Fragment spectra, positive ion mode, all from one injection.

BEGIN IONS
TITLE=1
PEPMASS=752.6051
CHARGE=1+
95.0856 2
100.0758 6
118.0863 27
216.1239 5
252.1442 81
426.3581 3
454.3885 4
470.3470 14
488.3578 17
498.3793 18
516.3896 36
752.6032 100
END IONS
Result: Candidate ion formulas, none certain: C44H82NO8+ (95% of fragment height). The first would be C44H81NO8 as [M+H]+. Under C44H82NO8+: assigned ions: 516.3896 C28H54NO7+, 498.3793 C28H52NO6+, 488.3578 C26H50NO7+, 470.3470 C26H48NO6+, 454.3885 C27H52NO4+, 252.1442 C10H22NO6+, 216.1239 C10H18NO4+, 118.0863 C5H12NO2+, 100.0758 C5H10NO+. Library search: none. RT = 8.3 min

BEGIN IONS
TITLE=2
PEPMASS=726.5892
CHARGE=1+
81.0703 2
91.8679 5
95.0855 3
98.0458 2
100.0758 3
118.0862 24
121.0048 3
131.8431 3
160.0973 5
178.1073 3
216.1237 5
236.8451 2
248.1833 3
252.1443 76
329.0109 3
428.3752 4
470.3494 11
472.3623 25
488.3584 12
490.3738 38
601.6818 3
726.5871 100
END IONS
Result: Candidate ion formulas, none certain: C42H80NO8+ (76% of fragment height). The first would be C42H79NO8 as [M+H]+. Under C42H80NO8+: fragments: 490.3738 C26H52NO7+, 488.3584 C26H50NO7+, 472.3623 C26H50NO6+, 470.3494 C26H48NO6+, 428.3752 C25H50NO4+, 252.1443 C10H22NO6+, 216.1237 C10H18NO4+, 160.0973 C7H14NO3+, 118.0862 C5H12NO2+, 100.0758 C5H10NO+. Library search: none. RT = 8.5 min

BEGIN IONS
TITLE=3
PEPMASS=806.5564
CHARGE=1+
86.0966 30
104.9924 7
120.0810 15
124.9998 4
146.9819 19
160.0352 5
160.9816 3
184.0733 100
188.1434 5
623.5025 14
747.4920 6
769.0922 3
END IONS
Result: By mass alone: 120.0810 C8H10N+, 86.0966 C5H12N+. Possible markers: 120.0810 (phenylalanine immonium). Formula: undetermined. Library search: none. RT = 8.7 min

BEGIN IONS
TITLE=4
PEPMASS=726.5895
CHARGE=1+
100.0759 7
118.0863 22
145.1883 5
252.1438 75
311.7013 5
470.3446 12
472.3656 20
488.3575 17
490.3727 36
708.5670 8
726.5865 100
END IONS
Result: Candidate ion formulas, none certain: C42H80NO8+ (63% of fragment height). The first would be C42H79NO8 as [M+H]+. Under C42H80NO8+: main product ions: 490.3727 C26H52NO7+, 488.3575 C26H50NO7+, 252.1438 C10H22NO6+, 118.0863 C5H12NO2+, 100.0759 C5H10NO+. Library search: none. RT = 9.2 min

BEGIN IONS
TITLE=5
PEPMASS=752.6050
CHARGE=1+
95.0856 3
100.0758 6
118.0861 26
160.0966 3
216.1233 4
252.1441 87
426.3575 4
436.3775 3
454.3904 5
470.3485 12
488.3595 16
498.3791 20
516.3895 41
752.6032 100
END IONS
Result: Candidate ion formulas, none certain: C44H82NO8+ (87% of fragment height). The first would be C44H81NO8 as [M+H]+. Under C44H82NO8+: main product ions: 516.3895 C28H54NO7+, 498.3791 C28H52NO6+, 488.3595 C26H50NO7+, 470.3485 C26H48NO6+, 454.3904 C27H52NO4+, 426.3575 C25H48NO4+, 252.1441 C10H22NO6+, 216.1233 C10H18NO4+, 118.0861 C5H12NO2+, 100.0758 C5H10NO+. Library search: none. RT = 9.2 min

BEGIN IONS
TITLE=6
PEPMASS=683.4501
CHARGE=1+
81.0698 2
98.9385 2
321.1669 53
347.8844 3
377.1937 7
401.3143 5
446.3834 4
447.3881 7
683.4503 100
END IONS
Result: Ion C39H64NaO8+, likely [M+Na]+ of C39H64O8; structure open. Another ion of the same compound would help confirm this. RT = 9.5 min.
Peaks: 683.4503 = C39H64NaO8+ precursor | 377.1937 = C19H30NaO6+ | 321.1669 = C16H26NaO5+

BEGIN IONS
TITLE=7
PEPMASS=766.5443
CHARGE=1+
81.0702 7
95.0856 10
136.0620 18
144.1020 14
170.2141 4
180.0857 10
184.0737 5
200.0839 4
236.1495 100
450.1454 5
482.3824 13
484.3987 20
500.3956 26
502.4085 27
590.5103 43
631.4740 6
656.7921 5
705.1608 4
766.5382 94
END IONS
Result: Losses from the precursor: C6H8O6 to 590.5103. By mass alone: 144.1020 C7H14NO2+, 136.0620 C5H6N5+, 95.0856 C7H11+, 81.0702 C6H9+. Possible markers: 136.0620 (protonated adenine). Formula: undetermined. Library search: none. RT = 9.5 min

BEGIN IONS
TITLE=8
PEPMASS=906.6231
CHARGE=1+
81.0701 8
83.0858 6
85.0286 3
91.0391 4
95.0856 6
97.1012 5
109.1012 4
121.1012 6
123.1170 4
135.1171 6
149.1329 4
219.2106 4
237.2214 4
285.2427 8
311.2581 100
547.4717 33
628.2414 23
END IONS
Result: By mass alone: 135.1171 C10H15+, 121.1012 C9H13+, 95.0856 C7H11+, 83.0858 C6H11+, 81.0701 C6H9+. Formula: undetermined. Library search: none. RT = 9.7 min

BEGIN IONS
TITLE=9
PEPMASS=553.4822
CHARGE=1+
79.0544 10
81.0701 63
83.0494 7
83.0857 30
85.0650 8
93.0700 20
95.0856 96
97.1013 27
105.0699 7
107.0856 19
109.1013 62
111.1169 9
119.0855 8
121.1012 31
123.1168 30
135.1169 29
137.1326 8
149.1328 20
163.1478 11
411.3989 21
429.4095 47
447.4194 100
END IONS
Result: Candidate ion formulas, none certain: C34H65O5+ (89% of fragment height). The first would be C34H64O5 as [M+H]+. Under C34H65O5+: fragments: 447.4194 C30H55O2+, 163.1478 C12H19+, 149.1328 C11H17+, 137.1326 C10H17+, 135.1169 C10H15+, 123.1168 C9H15+, 121.1012 C9H13+, 119.0855 C9H11+, 111.1169 C8H15+, 109.1013 C8H13+, 107.0856 C8H11+, 105.0699 C8H9+, 97.1013 C7H13+, 95.0856 C7H11+, 93.0700 C7H9+, 85.0650 C5H9O+, 83.0857 C6H11+, 83.0494 C5H7O+, 81.0701 C6H9+, 79.0544 C6H7+. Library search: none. RT = 10.1 min

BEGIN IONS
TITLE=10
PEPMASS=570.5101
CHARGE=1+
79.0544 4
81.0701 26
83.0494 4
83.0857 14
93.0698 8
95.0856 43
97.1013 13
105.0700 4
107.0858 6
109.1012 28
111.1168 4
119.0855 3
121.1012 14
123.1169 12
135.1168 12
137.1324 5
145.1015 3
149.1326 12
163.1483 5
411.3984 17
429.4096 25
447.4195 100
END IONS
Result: Ion formula probably C34H68NO5+. Another ion of the same compound would help confirm this. RT = 10.2 min.
Peaks: 163.1483 = C12H19+ | 149.1326 = C11H17+ | 137.1324 = C10H17+ | 135.1168 = C10H15+ | 123.1169 = C9H15+ | 121.1012 = C9H13+ | 111.1168 = C8H15+ | 109.1012 = C8H13+ | 107.0858 = C8H11+ | 97.1013 = C7H13+ | 95.0856 = C7H11+ | 93.0698 = C7H9+ | 83.0857 = C6H11+ | 81.0701 = C6H9+ | 79.0544 = C6H7+

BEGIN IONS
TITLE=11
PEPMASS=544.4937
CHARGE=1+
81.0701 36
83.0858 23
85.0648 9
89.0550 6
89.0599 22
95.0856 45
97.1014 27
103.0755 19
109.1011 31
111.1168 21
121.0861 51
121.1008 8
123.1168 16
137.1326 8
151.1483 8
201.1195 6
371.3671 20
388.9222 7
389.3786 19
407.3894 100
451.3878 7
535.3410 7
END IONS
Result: Candidate ion formulas, none certain: C32H66NO5+ (71% of fragment height). The first would be C32H62O5 as [M+NH4]+. Under C32H66NO5+: fragment formulas: 151.1483 C11H19+, 137.1326 C10H17+, 123.1168 C9H15+, 121.1008 C9H13+, 121.0861 C5H13O3+, 111.1168 C8H15+, 109.1011 C8H13+, 103.0755 C5H11O2+, 97.1014 C7H13+, 95.0856 C7H11+, 85.0648 C5H9O+, 83.0858 C6H11+, 81.0701 C6H9+. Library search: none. RT = 10.4 min

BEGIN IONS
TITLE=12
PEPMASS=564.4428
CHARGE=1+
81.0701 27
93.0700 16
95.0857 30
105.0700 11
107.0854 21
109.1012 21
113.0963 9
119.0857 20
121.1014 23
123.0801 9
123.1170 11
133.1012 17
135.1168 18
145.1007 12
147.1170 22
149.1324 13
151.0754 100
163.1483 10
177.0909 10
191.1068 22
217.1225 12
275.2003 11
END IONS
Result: Ion formula probably C37H58NO3+. RT = 10.4 min.
Peaks: 275.2003 = C18H27O2+ | 217.1225 = C14H17O2+ | 191.1068 = C12H15O2+ | 177.0909 = C11H13O2+ | 163.1483 = C12H19+ | 151.0754 = C9H11O2+ | 149.1324 = C11H17+ | 147.1170 = C11H15+ | 145.1007 = C11H13+ | 135.1168 = C10H15+ | 133.1012 = C10H13+ | 123.1170 = C9H15+ | 123.0801 = C8H11O+ | 121.1014 = C9H13+ | 119.0857 = C9H11+ | 113.0963 = C7H13O+ | 109.1012 = C8H13+ | 107.0854 = C8H11+ | 105.0700 = C8H9+ | 95.0857 = C7H11+ | 93.0700 = C7H9+ | 81.0701 = C6H9+

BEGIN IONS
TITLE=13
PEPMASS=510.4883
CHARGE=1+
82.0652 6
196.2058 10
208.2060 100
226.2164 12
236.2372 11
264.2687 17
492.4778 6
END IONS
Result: Probably Cer 32:1;O2, C32H63NO3, as [M+H]+. RT = 10.7 min.
Peaks: 492.4778 = C32H62NO2+ (loss of H2O) | 264.2687 = C18H34N+ | 236.2372 = C16H30N+ | 226.2164 = C14H28NO+ | 208.2060 = C14H26N+ | 196.2058 = C13H26N+ | 82.0652 = C5H8N+

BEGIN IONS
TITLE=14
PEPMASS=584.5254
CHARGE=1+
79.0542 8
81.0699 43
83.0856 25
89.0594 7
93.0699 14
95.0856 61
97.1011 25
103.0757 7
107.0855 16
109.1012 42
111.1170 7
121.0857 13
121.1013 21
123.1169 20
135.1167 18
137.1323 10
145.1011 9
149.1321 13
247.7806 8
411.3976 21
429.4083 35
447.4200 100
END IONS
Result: Ion C35H70NO5+, likely [M+NH4]+ of C35H66O5; structure open. RT = 10.8 min.
Peaks: 149.1321 = C11H17+ | 145.1011 = C11H13+ | 137.1323 = C10H17+ | 135.1167 = C10H15+ | 123.1169 = C9H15+ | 121.1013 = C9H13+ | 121.0857 = C5H13O3+ | 111.1170 = C8H15+ | 109.1012 = C8H13+ | 107.0855 = C8H11+ | 103.0757 = C5H11O2+ | 97.1011 = C7H13+ | 95.0856 = C7H11+ | 93.0699 = C7H9+ | 83.0856 = C6H11+ | 81.0699 = C6H9+ | 79.0542 = C6H7+

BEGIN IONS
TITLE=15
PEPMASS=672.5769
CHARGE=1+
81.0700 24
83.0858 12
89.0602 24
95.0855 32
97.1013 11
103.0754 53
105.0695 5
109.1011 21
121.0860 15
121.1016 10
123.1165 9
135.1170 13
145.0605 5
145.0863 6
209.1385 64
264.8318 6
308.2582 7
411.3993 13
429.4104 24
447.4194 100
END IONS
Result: Ion formula probably C39H78NO7+. RT = 10.8 min.
Peaks: 308.2582 = C19H34NO2+ | 209.1385 = C9H21O5+ | 145.0863 = C7H13O3+ | 135.1170 = C10H15+ | 123.1165 = C9H15+ | 121.1016 = C9H13+ | 121.0860 = C5H13O3+ | 109.1011 = C8H13+ | 105.0695 = C8H9+ | 103.0754 = C5H11O2+ | 97.1013 = C7H13+ | 95.0855 = C7H11+ | 83.0858 = C6H11+ | 81.0700 = C6H9+

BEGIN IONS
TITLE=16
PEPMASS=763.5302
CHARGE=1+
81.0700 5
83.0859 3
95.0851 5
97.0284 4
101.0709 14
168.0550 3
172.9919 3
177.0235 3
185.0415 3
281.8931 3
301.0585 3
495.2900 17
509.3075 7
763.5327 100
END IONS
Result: By mass alone: 101.0709 C4H9N2O+, 97.0284 C5H5O2+, 95.0851 C7H11+, 83.0859 C6H11+, 81.0700 C6H9+. Formula: undetermined. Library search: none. RT = 10.9 min

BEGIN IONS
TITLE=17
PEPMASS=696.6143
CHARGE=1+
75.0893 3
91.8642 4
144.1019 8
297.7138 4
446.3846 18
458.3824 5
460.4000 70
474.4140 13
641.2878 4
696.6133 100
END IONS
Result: Ion formula probably C42H82NO6+. RT = 11.1 min.
Peaks: 696.6133 = C42H82NO6+ precursor | 474.4140 = C27H56NO5+ | 460.4000 = C26H54NO5+ | 446.3846 = C25H52NO5+ | 144.1019 = C7H14NO2+

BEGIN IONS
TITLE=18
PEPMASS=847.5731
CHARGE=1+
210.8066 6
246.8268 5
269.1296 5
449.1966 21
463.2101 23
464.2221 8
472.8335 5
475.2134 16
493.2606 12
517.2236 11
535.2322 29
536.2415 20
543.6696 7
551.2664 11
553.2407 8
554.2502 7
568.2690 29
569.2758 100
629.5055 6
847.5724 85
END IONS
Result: Tentatively COC(=O)C1C(=O)c2c3[nH]c(c2C)C=c2[nH]c(c(C)c2C)=Cc2[nH]c(c(C)c2C)C=C2NC(=C31)C(CCC(=O)OCC=C(C)CCCC(C)CCCC(C)CCCC(C)C)C2C or a related isomer (C53H74N4O5, [M+H]+). Likely class: Tetrapyrroles and derivatives. RT = 11.5 min.
Peaks: 847.5724 = C53H75N4O5+ precursor | 629.5055 = C42H65N2O2+ | 569.2758 = C33H37N4O5+ | 568.2690 = C33H36N4O5+• | 551.2664 = C33H35N4O4+ | 536.2415 = C32H32N4O4+• | 517.2236 = C34H31NO4+• | 493.2606 = C31H33N4O2+ | 475.2134 = C30H27N4O2+ | 464.2221 = C31H30NO3+ | 463.2101 = C26H29N3O5+• | 449.1966 = C28H25N4O2+ | 269.1296 = C16H17N2O2+

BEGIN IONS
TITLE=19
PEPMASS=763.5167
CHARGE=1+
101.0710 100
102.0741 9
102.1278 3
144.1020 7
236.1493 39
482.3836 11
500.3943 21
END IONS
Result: By mass alone: 144.1020 C7H14NO2+, 101.0710 C4H9N2O+. Formula: undetermined. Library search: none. RT = 11.9 min

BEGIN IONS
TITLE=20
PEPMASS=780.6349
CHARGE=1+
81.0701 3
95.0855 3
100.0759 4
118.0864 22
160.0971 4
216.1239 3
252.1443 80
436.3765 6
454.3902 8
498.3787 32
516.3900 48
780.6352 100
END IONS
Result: Ion formula probably C46H86NO8+. RT = 12.3 min.
Peaks: 780.6352 = C46H86NO8+ precursor | 516.3900 = C28H54NO7+ | 498.3787 = C28H52NO6+ | 454.3902 = C27H52NO4+ | 252.1443 = C10H22NO6+ | 216.1239 = C10H18NO4+ | 160.0971 = C7H14NO3+ | 118.0864 = C5H12NO2+ | 100.0759 = C5H10NO+ | 95.0855 = C7H11+

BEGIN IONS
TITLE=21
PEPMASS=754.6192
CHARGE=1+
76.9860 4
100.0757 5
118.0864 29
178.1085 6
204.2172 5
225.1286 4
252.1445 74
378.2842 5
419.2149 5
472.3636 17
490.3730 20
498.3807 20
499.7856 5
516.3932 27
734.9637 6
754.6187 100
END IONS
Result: By mass alone: 118.0864 C5H12NO2+, 100.0757 C5H10NO+. Formula: undetermined. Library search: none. RT = 12.8 min

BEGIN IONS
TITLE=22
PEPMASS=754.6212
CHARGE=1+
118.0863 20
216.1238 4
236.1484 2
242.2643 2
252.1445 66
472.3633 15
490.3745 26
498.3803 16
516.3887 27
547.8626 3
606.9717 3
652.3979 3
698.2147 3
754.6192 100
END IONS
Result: Candidate ion formulas, none certain: C44H84NO8+ (77% of fragment height). The first would be C44H83NO8 as [M+H]+. Under C44H84NO8+: assigned ions: 516.3887 C28H54NO7+, 498.3803 C28H52NO6+, 490.3745 C26H52NO7+, 472.3633 C26H50NO6+, 252.1445 C10H22NO6+, 216.1238 C10H18NO4+, 118.0863 C5H12NO2+. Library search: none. RT = 13.7 min

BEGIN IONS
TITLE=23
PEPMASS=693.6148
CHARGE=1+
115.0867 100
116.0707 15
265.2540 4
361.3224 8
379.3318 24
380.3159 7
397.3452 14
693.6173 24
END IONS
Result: Ion C42H81N2O5+, likely [M+H]+ of C42H80N2O5; structure open. Likely class: Carboxylic acids and derivatives. RT = 13.7 min.
Peaks: 693.6173 = C42H81N2O5+ precursor | 380.3159 = C23H42NO3+ | 379.3318 = C23H43N2O2+ | 361.3224 = C23H41N2O+ | 116.0707 = C5H10NO2+ | 115.0867 = C5H11N2O+
Chance of each structure for C42H80N2O5 [M+H]+: CCCCCCCCCCCCCCCC(CC(=O)NC(CCCN)C(=O)O)OC(=O)CCCCCCCCCC1CC1CCCCCC (0.24) | CCCCCCCCCC=CCCCCCCCC(=O)OC(CCCCCCCCC)CCCCCCCC(=O)NC(CCCN)C(=O)O (0.03) | CCCCCCCCC=CCCCCCCCCC(=O)OC(CCCCCCCCCCCCCCC)CC(=O)NC(CCCN)C(=O)O (in silico) (0.03) | other (0.70)

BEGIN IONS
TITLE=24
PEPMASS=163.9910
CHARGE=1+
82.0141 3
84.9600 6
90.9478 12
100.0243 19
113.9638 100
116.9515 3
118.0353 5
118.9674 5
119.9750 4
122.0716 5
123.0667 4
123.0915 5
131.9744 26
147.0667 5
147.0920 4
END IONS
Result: Reads as iron adduct ion (FeC5H6N3+). RT = 13.8 min

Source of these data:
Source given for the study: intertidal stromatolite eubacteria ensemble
MS platform: Q Exactive
Preparation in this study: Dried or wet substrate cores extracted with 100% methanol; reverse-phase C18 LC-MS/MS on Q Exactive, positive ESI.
This injection: material: stromatolite substrate core; method: C18 reverse phase, positive ESI, Q Exactive; extract: methanol (100%); setting: Middle of pool; time: day 2; core depth: middle
Study: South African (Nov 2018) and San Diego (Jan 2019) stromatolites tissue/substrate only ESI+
